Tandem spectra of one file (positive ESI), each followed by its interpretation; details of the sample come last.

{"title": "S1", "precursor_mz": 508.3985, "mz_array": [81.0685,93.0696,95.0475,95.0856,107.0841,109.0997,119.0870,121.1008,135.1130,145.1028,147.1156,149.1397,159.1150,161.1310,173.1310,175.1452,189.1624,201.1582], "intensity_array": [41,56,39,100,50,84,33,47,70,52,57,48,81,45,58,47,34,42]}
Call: The ion is C30H54NO5+. This scan alone may not settle the call. RT 597 s.

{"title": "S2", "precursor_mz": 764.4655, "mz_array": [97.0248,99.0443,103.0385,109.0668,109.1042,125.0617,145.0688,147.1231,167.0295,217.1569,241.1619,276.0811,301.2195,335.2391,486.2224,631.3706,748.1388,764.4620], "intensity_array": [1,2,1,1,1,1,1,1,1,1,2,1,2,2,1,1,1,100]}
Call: Small ions: 147.1231 C5H15N4O+, 103.0385 C4H7O3+, 99.0443 C5H7O2+. Formula: undetermined. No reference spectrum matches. RT 601 s.

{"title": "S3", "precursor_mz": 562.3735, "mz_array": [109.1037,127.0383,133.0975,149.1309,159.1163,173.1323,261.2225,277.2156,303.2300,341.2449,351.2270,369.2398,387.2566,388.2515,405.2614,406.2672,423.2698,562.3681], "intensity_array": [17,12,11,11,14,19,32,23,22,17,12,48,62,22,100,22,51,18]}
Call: Ion C32H52NO7+, likely [M+NH4]+ of C32H48O7; structure open. RT 606 s.

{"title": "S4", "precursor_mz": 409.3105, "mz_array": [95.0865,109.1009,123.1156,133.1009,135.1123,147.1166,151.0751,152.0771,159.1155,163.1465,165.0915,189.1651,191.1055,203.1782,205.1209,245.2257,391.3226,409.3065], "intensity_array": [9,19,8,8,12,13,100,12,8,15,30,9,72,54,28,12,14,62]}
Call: Formula candidates: C28H41O2+ 0.53. Assuming C28H41O2+: main product ions: 245.2257 C18H29+, 205.1209 C13H17O2+, 203.1782 C15H23+, 191.1055 C12H15O2+, 165.0915 C10H13O2+, 159.1155 C12H15+, 151.0751 C9H11O2+, 147.1166 C11H15+, 109.1009 C8H13+. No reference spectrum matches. RT 611 s.

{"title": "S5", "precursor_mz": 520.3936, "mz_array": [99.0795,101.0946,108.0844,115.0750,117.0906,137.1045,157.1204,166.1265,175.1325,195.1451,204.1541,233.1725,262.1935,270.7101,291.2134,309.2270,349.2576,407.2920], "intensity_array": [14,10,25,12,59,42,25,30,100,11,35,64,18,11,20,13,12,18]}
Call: Small ions: 117.0906 C6H13O2+, 115.0750 C6H11O2+. Formula: undetermined. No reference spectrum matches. RT 612 s.

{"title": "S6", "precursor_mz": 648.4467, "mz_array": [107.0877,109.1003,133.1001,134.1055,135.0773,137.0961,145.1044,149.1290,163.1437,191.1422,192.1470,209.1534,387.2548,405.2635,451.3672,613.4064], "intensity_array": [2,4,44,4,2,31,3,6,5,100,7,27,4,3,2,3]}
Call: Ion formula probably C37H62NO8+. (p = 0.84). RT 621 s.
Peaks:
  109.1003 C8H13+
  137.0961 C9H13O+
  191.1422 C13H19O+
  209.1534 C13H21O2+

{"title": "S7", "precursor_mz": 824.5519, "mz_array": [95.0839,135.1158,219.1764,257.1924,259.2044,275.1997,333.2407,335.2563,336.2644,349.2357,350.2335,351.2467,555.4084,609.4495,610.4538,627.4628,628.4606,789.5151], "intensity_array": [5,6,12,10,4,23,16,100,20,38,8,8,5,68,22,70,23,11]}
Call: Neutral losses: H2O + NH3 to 789.5151. Formula: undetermined. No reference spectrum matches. RT 627 s.

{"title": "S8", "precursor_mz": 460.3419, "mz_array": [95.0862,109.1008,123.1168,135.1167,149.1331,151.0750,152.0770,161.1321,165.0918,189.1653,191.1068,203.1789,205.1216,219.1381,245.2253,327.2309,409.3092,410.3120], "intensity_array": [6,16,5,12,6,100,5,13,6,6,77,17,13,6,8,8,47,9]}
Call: Ion formula probably C28H46NO4+. (p = 0.65). RT 628 s.
Peaks:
  95.0862 C7H11+
  109.1008 C8H13+
  151.0750 C9H11O2+
  191.1068 C12H15O2+
  203.1789 C15H23+
  205.1216 C13H17O2+
  219.1381 C14H19O2+
  245.2253 C18H29+
  327.2309 C22H31O2+

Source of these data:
Organism: Euphorbia hirta
Mass spectrometer: Maxis II q-TOF
Preparation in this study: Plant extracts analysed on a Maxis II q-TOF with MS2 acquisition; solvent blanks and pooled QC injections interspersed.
Title: Various plant parts
Tags: Euphorbia, LC-MS
